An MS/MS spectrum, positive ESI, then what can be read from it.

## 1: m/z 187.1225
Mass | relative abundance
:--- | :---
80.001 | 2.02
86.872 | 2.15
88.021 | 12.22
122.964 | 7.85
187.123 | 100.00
Tentative composition C12H15N2+. This scan alone may not settle the call. RT = 432 s

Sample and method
Organism: Rattus
Mass spectrometer: Q Exactive
Preparation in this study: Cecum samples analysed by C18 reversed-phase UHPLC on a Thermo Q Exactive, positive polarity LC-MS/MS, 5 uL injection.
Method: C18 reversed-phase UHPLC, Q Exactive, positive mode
Material: cecum
Dataset: SEED - Rat Cecum
Keywords: SEED, CMI, rat, cecum
